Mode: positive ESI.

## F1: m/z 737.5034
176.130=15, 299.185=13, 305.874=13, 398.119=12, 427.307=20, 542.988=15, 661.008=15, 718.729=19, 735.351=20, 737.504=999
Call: The ion is C36H74NaO13+. This ion alone may not settle the call. Observed at 5.6 min.

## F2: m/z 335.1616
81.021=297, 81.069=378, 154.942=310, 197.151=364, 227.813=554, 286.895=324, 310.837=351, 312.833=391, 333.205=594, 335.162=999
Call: The ion is C20H24NaO3+. This ion alone may not settle the call. Much of the strong signal is not assigned to this ion. Observed at 5.4 min.

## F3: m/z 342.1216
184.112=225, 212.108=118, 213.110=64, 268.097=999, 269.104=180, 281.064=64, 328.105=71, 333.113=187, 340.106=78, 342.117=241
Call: Candidate ion formulas, none certain: C15H21ClN3O4+, score 0.10. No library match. Observed at 5.0 min.

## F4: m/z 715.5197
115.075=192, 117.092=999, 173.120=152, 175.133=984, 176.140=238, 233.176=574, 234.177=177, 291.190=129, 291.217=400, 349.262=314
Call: The ion is C36H75O13+. A better scan would help confirm this. Observed at 5.5 min.

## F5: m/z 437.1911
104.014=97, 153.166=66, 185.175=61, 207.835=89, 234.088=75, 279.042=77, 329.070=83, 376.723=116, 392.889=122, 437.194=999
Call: Ion formula probably C24H30NaO6+. A better scan would help confirm this. Observed at 5.2 min.

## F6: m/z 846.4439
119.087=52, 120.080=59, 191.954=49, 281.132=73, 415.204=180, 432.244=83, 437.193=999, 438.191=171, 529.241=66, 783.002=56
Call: Ion formula probably C48H64NO12+. This ion alone may not settle the call. Estimated probability 0.74. Observed at 5.2 min.

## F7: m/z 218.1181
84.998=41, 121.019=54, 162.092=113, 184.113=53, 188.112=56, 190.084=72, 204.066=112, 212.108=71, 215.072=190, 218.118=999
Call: The ion is C13H16NO2+. A better scan would help confirm this. Observed at 5.0 min.

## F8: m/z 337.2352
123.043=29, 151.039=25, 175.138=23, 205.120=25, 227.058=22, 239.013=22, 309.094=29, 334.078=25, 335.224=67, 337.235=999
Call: Ion formula probably C20H33O4+. A better scan would help confirm this. Observed at 5.5 min.

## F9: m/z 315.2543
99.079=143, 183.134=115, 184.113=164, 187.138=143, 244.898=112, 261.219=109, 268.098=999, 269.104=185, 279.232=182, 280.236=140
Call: Losses from the precursor: 2 H2O to 279.232. The ion is C18H35O4+. A better scan would help confirm this. Much of the strong signal is not assigned to this ion. Observed at 5.5 min.

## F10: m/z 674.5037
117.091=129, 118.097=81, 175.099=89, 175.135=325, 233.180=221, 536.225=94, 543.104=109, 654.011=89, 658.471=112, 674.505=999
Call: The ion is C33H72NO12+. A better scan would help confirm this. Observed at 5.3 min.

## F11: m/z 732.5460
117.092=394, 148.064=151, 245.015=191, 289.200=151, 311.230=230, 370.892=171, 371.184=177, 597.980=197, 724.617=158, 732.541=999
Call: Ion formula probably C36H78NO13+. A better scan would help confirm this. Observed at 5.5 min.

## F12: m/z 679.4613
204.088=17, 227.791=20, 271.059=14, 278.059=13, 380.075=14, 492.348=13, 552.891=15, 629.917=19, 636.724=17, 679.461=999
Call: Ion formula probably C33H68NaO12+. This ion alone may not settle the call. Observed at 5.3 min.

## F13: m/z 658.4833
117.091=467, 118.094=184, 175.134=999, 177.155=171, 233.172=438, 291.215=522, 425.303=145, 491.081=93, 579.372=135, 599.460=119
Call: Fragments with one fitting formula: 117.091 C6H13O2+. No confident formula. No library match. Observed at 5.3 min.

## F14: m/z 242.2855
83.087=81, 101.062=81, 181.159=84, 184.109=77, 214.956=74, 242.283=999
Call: Ion formula probably C16H36N+. A better scan would help confirm this. Observed at 5.0 min.

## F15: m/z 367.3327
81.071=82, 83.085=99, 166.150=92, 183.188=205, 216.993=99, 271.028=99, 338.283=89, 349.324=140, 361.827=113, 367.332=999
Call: Ion formula probably C22H43N2O2+. A better scan would help confirm this. Observed at 5.1 min.

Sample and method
Organism listed for the study: Homo sapiens
Mass spectrometer: maXis
Study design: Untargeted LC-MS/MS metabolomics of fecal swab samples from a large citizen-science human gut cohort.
Title: AmericanGut3K dataset
Repository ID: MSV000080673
